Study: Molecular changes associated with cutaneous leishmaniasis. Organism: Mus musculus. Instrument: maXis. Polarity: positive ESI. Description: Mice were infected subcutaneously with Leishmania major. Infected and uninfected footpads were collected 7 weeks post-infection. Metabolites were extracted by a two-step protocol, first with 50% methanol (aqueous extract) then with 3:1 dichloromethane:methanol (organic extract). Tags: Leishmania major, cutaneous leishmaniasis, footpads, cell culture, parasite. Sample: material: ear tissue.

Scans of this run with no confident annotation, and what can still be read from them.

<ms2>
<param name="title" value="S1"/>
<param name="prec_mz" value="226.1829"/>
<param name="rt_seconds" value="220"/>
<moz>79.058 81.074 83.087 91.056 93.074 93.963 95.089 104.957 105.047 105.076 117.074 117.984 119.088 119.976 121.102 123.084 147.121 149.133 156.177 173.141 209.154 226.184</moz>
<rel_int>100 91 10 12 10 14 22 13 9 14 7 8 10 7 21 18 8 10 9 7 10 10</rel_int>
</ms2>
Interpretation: Formula: undetermined. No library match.

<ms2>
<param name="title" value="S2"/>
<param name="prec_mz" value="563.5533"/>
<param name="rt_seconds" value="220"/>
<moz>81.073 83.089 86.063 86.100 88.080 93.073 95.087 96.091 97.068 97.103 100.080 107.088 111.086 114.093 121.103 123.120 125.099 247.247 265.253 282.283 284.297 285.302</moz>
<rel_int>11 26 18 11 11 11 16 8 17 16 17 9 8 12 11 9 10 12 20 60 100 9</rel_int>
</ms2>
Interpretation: Ion formula probably C36H71N2O2+. This ion alone may not settle the call. Some main peaks are unassigned, so the spectrum may be mixed.

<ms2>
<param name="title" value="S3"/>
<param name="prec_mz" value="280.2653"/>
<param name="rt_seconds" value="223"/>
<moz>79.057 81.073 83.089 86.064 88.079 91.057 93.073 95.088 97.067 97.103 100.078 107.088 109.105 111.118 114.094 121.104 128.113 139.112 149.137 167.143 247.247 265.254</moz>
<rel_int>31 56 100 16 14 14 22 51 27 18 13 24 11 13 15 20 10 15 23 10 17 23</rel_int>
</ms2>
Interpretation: Ion formula probably C18H34NO+. This scan alone may not settle the call. Some main peaks are unassigned, so the spectrum may be mixed.

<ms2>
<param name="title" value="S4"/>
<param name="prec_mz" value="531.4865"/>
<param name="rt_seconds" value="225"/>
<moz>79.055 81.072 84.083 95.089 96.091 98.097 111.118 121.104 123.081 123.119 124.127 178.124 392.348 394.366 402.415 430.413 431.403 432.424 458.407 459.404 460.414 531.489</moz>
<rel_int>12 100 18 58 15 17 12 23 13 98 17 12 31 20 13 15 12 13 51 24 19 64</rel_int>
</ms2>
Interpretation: Formula: undetermined. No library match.

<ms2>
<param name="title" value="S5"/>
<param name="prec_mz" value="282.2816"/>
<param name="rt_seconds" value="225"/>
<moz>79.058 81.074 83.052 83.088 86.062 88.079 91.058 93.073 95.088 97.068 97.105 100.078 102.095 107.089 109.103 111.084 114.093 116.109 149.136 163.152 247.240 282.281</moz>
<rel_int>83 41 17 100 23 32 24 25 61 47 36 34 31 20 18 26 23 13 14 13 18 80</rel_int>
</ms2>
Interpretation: Ion formula probably C18H36NO+. This scan alone may not settle the call. Some main peaks are unassigned, so the spectrum may be mixed.

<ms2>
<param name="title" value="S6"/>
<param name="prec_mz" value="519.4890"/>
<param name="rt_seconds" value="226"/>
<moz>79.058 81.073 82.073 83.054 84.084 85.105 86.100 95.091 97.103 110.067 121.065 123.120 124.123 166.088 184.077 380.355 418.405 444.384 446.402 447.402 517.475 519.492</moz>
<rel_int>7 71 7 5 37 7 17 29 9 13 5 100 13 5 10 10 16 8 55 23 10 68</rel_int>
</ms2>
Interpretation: Ion formula probably C33H63N2O2+. Some main peaks are unassigned, so the spectrum may be mixed.

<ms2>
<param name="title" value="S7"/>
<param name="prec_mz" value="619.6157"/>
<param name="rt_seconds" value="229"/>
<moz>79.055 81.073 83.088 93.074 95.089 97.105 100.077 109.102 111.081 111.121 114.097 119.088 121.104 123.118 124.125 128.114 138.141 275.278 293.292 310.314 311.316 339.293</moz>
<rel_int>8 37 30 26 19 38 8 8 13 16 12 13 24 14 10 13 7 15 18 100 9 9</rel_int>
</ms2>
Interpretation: Ion formula probably C40H79N2O2+. This scan alone may not settle the call. Some main peaks are unassigned, so the spectrum may be mixed.

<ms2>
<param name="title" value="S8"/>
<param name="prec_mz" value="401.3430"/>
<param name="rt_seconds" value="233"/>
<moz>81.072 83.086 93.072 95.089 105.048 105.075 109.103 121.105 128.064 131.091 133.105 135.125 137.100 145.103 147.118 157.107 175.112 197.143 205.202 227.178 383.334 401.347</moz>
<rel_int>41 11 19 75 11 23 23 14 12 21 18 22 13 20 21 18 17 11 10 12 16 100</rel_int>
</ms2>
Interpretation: Neutral losses: H2O to 383.334. Formula: undetermined. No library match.

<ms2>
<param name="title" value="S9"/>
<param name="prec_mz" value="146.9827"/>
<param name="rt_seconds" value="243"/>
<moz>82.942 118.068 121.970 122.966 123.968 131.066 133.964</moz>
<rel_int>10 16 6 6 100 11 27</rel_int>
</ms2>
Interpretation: Likely inorganic or metal-containing ion. (p = 0.80)

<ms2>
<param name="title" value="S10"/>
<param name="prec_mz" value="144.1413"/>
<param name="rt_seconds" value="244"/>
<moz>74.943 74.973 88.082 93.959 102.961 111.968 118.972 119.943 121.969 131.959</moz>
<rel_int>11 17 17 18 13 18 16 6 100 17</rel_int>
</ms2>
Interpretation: Likely inorganic or metal-containing ion. This scan alone may not settle the call. (p = 0.71)

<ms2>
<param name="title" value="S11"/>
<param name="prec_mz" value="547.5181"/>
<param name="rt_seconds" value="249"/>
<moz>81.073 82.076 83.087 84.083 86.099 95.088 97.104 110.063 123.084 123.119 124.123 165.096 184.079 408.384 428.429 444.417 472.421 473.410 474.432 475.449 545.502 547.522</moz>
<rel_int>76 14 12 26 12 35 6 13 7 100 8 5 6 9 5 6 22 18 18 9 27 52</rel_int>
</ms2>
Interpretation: Ion formula probably C35H67N2O2+. Some main peaks are unassigned, so the spectrum may be mixed.

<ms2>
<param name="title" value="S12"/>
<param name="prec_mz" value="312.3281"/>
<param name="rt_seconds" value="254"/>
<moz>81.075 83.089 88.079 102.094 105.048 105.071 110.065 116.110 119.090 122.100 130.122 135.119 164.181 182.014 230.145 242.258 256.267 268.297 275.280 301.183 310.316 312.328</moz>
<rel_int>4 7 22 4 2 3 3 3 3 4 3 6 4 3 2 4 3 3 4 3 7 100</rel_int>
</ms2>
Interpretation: Ion formula probably C20H42NO+. This scan alone may not settle the call.

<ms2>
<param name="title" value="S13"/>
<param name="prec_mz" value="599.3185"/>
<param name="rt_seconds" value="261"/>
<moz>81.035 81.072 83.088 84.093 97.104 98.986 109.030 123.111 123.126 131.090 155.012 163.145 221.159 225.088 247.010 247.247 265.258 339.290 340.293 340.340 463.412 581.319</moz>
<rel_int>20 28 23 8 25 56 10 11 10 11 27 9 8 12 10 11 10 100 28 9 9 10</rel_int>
<ann>"" "" "" "" "" "H4O4P+" "C6H5O2+" "" "" "" "" "" "" "C8H18O5P+" "C8H7O9+" "" "" "C21H39O3+" "" "" "" ""</ann>
</ms2>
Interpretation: Likely the lipid LPI 18:1 (C27H51O12P, [M+H]+). (p = 0.74)

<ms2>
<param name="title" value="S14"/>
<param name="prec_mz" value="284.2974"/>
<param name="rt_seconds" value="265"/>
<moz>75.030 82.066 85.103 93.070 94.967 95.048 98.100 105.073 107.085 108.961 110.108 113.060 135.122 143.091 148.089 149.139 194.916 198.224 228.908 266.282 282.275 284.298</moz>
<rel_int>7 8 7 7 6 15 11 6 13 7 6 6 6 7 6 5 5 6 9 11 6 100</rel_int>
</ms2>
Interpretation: Ion formula probably C18H38NO+. This scan alone may not settle the call.

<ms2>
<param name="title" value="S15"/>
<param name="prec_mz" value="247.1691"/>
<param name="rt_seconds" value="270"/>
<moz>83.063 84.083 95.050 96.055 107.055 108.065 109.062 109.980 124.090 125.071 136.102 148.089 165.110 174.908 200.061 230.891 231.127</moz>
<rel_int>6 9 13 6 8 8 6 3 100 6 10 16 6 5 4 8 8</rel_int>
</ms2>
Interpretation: Ion formula probably C16H23O2+. Some main peaks are unassigned, so the spectrum may be mixed.

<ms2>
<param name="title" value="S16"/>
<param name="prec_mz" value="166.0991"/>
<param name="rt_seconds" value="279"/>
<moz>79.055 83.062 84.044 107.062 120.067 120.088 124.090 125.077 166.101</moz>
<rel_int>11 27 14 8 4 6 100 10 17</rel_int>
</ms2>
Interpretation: Neutral losses: C2H2O to 124.090. Tentative formulas, best first: C8H12N3O+ (score 0.16, explains 74%). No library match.

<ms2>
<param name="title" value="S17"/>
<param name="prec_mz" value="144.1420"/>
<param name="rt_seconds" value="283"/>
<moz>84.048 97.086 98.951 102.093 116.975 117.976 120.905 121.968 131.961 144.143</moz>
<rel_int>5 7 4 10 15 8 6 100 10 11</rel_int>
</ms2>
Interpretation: Likely inorganic or metal-containing ion. (p = 0.80)

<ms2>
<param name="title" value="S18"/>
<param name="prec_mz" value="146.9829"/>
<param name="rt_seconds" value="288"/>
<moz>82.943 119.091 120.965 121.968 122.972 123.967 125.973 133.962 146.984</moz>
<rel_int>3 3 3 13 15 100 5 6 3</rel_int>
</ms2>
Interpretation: Likely inorganic or metal-containing ion. (p = 0.80)

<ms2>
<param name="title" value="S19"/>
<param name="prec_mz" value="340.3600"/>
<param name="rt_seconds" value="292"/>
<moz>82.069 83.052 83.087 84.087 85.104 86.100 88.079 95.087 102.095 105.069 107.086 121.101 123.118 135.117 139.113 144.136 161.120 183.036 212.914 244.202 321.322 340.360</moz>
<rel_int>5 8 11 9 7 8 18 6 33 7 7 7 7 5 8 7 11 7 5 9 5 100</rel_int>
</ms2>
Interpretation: Ion formula probably C22H46NO+. This scan alone may not settle the call.

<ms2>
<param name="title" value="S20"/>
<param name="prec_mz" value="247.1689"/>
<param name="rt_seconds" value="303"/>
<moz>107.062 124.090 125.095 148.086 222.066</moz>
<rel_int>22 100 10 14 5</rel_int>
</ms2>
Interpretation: Ion formula probably C16H23O2+. (p = 0.54)

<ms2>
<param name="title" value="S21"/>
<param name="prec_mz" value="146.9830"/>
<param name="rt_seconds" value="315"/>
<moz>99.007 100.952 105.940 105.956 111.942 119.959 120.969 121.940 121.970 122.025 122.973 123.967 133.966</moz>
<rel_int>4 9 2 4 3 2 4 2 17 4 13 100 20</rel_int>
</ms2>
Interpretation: Likely inorganic or metal-containing ion. May be an in-source fragment. (p = 0.80)

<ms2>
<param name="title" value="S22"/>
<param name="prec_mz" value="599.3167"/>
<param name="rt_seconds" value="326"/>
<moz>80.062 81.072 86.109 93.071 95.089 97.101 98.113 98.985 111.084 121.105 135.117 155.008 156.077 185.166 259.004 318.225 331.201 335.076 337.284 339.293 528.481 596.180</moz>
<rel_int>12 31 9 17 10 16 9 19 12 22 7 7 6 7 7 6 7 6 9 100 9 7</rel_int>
<ann>"" "" "" "C7H9+" "" "C7H13+" "" "H4O4P+" "" "" "C10H15+" "" "" "" "" "" "C17H32O4P+" "C9H20O11P+" "C18H42O3P+" "C21H39O3+" "" ""</ann>
</ms2>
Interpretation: Likely the lipid LPI 18:1 (C27H51O12P, [M+H]+). (p = 0.74)
